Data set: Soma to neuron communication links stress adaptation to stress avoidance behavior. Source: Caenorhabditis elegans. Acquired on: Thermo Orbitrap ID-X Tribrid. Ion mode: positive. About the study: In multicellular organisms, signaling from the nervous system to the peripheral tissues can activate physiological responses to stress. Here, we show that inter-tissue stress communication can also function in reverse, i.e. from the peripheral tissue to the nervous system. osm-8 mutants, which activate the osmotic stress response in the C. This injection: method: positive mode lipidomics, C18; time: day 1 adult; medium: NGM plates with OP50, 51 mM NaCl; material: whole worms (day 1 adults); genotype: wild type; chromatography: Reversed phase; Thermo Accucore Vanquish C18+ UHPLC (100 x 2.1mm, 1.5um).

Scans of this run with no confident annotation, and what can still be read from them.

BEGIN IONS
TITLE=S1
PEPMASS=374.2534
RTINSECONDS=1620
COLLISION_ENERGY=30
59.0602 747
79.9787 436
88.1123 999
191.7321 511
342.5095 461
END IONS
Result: Ion formula probably C19H36NO6+. A better scan would help confirm this. Much of the strong signal is not assigned to this ion. The spectrum may be mixed.

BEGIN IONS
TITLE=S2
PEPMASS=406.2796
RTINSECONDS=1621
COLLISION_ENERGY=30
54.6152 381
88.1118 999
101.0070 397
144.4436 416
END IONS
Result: Ion formula probably C20H40NO7+. A better scan would help confirm this. Much of the strong signal is not assigned to this ion. The spectrum may be mixed.

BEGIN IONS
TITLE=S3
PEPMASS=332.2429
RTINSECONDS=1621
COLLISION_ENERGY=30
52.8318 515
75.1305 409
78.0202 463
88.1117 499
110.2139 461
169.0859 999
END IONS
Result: Ion formula probably C17H34NO5+. A better scan would help confirm this. Much of the strong signal is not assigned to this ion. The spectrum may be mixed.

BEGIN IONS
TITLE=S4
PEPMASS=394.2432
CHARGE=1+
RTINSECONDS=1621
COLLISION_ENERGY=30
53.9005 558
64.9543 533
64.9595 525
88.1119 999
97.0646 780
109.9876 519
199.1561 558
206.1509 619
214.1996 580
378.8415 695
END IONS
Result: Ion formula probably C18H36NO8+. This ion alone may not settle the call. Confidence 0.67.
Annotated peaks: 88.1119 = C5H14N+; 97.0646 = C6H9O+; 109.9876 = C4NO3+

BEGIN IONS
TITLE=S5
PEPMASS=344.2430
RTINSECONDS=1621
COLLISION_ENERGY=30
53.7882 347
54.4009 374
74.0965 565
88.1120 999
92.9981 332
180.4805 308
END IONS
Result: Ion formula probably C18H34NO5+. Confidence 0.52. The spectrum may be mixed.
Annotated peaks: 74.0965 = C4H12N+; 88.1120 = C5H14N+

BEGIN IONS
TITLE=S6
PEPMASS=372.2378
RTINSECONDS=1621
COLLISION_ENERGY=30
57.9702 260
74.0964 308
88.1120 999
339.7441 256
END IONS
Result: Ion formula probably C19H34NO6+. A better scan would help confirm this. Confidence 0.72. The spectrum may be mixed.
Annotated peaks: 74.0964 = C4H12N+; 88.1120 = C5H14N+

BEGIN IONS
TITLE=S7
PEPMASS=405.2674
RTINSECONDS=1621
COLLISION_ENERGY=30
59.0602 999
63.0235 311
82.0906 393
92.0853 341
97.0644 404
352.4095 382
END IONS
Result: Ion formula probably C20H38NO7+. What was isolated is the M+1 isotope of that ion.

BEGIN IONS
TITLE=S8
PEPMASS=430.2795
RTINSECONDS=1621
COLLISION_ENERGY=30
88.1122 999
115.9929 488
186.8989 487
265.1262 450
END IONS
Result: Ion formula probably C22H40NO7+. A better scan would help confirm this.

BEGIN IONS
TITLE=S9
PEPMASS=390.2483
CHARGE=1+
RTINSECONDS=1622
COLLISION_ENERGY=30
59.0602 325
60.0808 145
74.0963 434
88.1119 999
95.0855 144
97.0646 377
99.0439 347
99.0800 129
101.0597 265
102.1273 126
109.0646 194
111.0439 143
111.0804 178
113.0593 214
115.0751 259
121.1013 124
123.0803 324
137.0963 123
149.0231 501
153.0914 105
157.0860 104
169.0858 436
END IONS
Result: Ion formula probably C19H36NO7+. A better scan would help confirm this. Confidence 0.83.
Annotated peaks: 60.0808 = C3H10N+; 74.0963 = C4H12N+; 88.1119 = C5H14N+; 95.0855 = C7H11+; 97.0646 = C6H9O+; 99.0439 = C5H7O2+; 99.0800 = C6H11O+; 101.0597 = C5H9O2+; 102.1273 = C6H16N+; 109.0646 = C7H9O+; 111.0439 = C6H7O2+; 111.0804 = C7H11O+; 113.0593 = C6H9O2+; 115.0751 = C6H11O2+; 121.1013 = C9H13+; 123.0803 = C8H11O+; 137.0963 = C9H13O+; 149.0231 = C8H5O3+; 153.0914 = C9H13O2+; 157.0860 = C8H13O3+; 169.0858 = C9H13O3+

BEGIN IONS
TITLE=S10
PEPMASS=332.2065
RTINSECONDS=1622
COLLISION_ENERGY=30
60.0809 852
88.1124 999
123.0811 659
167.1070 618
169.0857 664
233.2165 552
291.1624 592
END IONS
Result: Ion formula probably C16H30NO6+. A better scan would help confirm this. Confidence 0.89.
Annotated peaks: 60.0809 = C3H10N+; 88.1124 = C5H14N+; 123.0811 = C8H11O+; 167.1070 = C10H15O2+; 169.0857 = C9H13O3+

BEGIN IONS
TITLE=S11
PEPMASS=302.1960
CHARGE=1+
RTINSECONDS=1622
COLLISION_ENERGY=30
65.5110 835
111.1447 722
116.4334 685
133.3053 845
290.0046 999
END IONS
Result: Composition C15H28NO5+; not identified further. A better scan would help confirm this. Much of the strong signal is not assigned to this ion.

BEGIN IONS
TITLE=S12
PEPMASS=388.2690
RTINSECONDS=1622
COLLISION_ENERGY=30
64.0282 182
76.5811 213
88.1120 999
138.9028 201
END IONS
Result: Ion formula probably C20H38NO6+. Confidence 0.60. The spectrum may be mixed.
Structure candidates for C20H34O6 [M+NH4]+, most likely first: 0.14 TXB2, CCCCCC(O)C=CC1OC(O)CC(O)C1CC=CCCCC(=O)O; 0.86 not listed
Annotated peaks: 88.1120 = C5H14N+

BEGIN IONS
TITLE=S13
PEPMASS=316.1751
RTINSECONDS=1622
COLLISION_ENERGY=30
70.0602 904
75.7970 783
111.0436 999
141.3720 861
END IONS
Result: Composition C15H26NO6+; not identified further. A better scan would help confirm this. Much of the strong signal is not assigned to this ion. The spectrum may be mixed.

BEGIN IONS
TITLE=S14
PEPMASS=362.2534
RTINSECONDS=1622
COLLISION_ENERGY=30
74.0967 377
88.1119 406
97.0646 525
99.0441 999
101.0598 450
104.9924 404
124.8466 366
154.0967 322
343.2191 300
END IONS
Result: Ion formula probably C18H36NO6+. Confidence 0.81. The spectrum may be mixed.
Annotated peaks: 74.0967 = C4H12N+; 88.1119 = C5H14N+; 97.0646 = C6H9O+; 99.0441 = C5H7O2+; 101.0598 = C5H9O2+

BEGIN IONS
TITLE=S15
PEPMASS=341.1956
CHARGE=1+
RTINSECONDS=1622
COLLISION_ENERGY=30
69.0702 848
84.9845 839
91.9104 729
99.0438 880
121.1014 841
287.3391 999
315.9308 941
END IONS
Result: Ion formula probably C18H29O6+. A better scan would help confirm this. Much of the strong signal is not assigned to this ion. The spectrum may be mixed.

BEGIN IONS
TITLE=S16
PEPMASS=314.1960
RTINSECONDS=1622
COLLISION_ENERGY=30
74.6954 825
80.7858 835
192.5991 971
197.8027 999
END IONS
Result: Ion formula probably C16H28NO5+. This ion alone may not settle the call. Much of the strong signal is not assigned to this ion.

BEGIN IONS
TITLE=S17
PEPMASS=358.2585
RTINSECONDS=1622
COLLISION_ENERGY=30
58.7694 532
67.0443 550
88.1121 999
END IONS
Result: Ion formula probably C19H36NO5+. A better scan would help confirm this. Much of the strong signal is not assigned to this ion. The spectrum may be mixed.

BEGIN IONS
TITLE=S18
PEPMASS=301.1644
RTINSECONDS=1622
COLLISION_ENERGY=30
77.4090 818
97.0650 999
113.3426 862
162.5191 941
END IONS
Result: Ion formula probably C15H25O6+. This ion alone may not settle the call. Much of the strong signal is not assigned to this ion.

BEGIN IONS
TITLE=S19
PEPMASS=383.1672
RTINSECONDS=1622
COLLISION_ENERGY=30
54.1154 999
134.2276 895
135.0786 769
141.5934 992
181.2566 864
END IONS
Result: Composition C17H28NaO8+; not identified further. This ion alone may not settle the call. Much of the strong signal is not assigned to this ion. The spectrum may be mixed.

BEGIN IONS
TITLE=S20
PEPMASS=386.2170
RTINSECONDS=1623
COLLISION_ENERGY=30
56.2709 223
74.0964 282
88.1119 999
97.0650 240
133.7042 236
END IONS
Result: Ion formula probably C19H32NO7+. A better scan would help confirm this. Confidence 0.86. The spectrum may be mixed.
Annotated peaks: 74.0964 = C4H12N+; 88.1119 = C5H14N+; 97.0650 = C6H9O+

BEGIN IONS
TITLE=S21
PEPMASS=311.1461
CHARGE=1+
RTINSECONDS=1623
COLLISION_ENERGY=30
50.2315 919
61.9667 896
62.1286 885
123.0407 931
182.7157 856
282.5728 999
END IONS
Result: Ion formula probably C14H24NaO6+. This ion alone may not settle the call. Much of the strong signal is not assigned to this ion. The spectrum may be mixed.

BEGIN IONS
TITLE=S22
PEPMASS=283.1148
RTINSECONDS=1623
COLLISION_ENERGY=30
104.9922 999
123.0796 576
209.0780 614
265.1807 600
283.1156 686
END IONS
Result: Ion formula probably C12H20NaO6+. This ion alone may not settle the call. The spectrum may be mixed.
